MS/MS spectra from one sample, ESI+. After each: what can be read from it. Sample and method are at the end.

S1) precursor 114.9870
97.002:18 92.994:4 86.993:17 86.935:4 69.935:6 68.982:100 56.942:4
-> Reads as inorganic or metal-containing ion. A better scan would help confirm this. tR 134 s.

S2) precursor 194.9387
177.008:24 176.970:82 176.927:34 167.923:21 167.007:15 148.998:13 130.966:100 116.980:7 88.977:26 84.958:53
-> Reads as inorganic or metal-containing ion. tR 52 s.

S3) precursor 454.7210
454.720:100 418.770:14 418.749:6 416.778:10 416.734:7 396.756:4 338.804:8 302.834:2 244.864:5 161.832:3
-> Reads as inorganic or metal-containing ion. tR 82 s.

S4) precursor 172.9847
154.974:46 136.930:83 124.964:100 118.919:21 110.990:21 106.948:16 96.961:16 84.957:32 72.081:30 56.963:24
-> Reads as inorganic or metal-containing ion. tR 26 s.

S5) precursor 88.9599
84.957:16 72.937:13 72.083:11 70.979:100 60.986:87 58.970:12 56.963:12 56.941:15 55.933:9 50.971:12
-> Reads as inorganic or metal-containing ion. tR 13 s.

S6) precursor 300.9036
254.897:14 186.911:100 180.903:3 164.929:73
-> Reads as inorganic or metal-containing ion. tR 68 s.

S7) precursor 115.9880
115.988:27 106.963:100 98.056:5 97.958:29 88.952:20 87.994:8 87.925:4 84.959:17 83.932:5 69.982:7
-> Reads as inorganic or metal-containing ion. tR 30 s.

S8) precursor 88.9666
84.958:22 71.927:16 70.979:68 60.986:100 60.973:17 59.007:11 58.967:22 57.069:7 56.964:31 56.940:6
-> Reads as inorganic or metal-containing ion. tR 52 s.

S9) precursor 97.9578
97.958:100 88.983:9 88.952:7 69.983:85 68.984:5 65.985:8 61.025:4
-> Reads as inorganic or metal-containing ion. tR 9 s.

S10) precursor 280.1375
262.127:95[C11H20NO6+] 244.116:52[C11H18NO5+] 216.120:100 198.112:19[C10H16NO3+] 164.926:21 160.095:18[C7H14NO3+] 130.086:26[C6H12NO2+] 127.039:23[C6H7O3+] 118.084:17 72.080:20[C4H10N+]
-> Ion formula C11H22NO7+; adduct and structure open. Class: Carboxylic acids and derivatives. tR 115 s.

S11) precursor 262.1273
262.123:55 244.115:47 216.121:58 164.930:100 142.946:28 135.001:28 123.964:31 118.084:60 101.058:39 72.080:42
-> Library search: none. Formula: undetermined. Mass differences fit CH2O2 to 216.121. tR 119 s.

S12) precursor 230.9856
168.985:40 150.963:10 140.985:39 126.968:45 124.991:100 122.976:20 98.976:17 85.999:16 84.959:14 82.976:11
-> Reads as inorganic or metal-containing ion. tR 139 s.

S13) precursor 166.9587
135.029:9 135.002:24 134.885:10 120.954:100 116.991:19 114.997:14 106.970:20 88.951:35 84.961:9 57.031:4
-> Reads as inorganic or metal-containing ion. tR 133 s.

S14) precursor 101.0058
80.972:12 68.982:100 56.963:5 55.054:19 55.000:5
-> Reads as inorganic or metal-containing ion. tR 136 s.

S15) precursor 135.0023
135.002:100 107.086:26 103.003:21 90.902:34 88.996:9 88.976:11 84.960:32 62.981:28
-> Reads as inorganic or metal-containing ion. tR 111 s.

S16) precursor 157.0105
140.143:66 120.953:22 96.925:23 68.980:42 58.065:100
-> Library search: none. Formula: undetermined. tR 93 s.

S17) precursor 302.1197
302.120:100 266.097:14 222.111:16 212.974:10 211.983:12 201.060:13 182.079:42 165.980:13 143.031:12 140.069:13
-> Ion C11H21NNaO7+, likely [M+Na]+ of C11H21NO7; structure open. tR 118 s.

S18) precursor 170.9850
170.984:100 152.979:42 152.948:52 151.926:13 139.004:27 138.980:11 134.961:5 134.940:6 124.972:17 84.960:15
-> Reads as inorganic or metal-containing ion. tR 63 s.

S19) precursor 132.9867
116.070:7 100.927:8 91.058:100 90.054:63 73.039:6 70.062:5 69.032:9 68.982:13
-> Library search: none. Formula: undetermined. tR 91 s.

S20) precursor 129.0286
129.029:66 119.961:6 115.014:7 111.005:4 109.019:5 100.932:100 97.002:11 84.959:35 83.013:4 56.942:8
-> Reads as inorganic or metal-containing ion. tR 29 s.

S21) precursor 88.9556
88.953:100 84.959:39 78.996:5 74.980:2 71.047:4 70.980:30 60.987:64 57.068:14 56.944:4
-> Reads as inorganic or metal-containing ion. tR 57 s.

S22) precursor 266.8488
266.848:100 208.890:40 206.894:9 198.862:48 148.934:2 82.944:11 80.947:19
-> Reads as inorganic or metal-containing ion. tR 76 s.

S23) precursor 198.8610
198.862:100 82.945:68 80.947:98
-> Reads as inorganic or metal-containing ion. A better scan would help confirm this. tR 73 s.

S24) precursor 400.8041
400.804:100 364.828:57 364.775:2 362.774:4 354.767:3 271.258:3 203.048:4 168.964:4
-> Reads as inorganic or metal-containing ion. A better scan would help confirm this. tR 88 s.

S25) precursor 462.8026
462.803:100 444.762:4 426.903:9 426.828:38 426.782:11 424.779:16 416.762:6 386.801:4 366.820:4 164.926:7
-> Reads as inorganic or metal-containing ion. tR 88 s.

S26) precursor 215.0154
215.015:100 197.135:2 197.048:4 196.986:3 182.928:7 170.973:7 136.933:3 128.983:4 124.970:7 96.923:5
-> Reads as inorganic or metal-containing ion. tR 121 s.

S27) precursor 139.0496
139.048:89[C6H7N2O2+ precursor] 121.039:100[C6H5N2O+] 97.041:3 95.060:12[C5H7N2+] 93.044:22[C5H5N2+] 80.948:9 79.020:38 61.038:5
-> Likely Urocanic acid, O=C(O)C=Cc1cnc[nH]1 (C6H6N2O2, [M+H]+). tR 124 s.
Ranked candidates for C6H6N2O2 [M+H]+: Urocanic acid, O=C(O)C=Cc1cnc[nH]1 (83%) | none of these (17%)

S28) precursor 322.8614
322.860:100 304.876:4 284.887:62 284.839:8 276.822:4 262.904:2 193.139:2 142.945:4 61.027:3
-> Reads as inorganic or metal-containing ion. tR 93 s.

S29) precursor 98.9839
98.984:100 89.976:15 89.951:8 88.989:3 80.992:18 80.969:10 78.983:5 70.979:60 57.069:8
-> Reads as inorganic or metal-containing ion. A better scan would help confirm this. tR 46 s.

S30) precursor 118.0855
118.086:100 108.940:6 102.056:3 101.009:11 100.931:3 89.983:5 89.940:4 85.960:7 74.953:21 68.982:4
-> Tentative composition C5H12NO2+. A better scan would help confirm this. tR 38 s.

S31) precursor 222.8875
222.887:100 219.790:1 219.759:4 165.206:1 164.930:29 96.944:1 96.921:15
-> Reads as inorganic or metal-containing ion. tR 69 s.

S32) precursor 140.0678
123.369:5 96.079:100[C4H11NNa+] 83.020:10 81.041:44 60.565:19
-> Tentative composition C5H11NNaO2+. tR 99 s.
Ranked candidates for C5H11NO2 [M+Na]+: VALINE, CC(C)C(N)C(=O)O (30%) | none of these (70%)

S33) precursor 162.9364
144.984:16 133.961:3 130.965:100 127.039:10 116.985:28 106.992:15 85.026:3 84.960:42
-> Reads as inorganic or metal-containing ion. tR 55 s.

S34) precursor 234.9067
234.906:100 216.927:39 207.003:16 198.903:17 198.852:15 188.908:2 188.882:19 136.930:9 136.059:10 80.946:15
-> Reads as inorganic or metal-containing ion. tR 133 s.

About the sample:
Species: Mus musculus
Mass spectrometer: 6545 Q-TOF LC/MS
Latitude and longitude as deposited: 40.00 N, 83.02 W
Material: bronchoalveolar lavage fluid
Extract: chloroform-methanol-water (1:3:1)
Health: ARDS model
Treatment: sham (no EV treatment)
Dataset: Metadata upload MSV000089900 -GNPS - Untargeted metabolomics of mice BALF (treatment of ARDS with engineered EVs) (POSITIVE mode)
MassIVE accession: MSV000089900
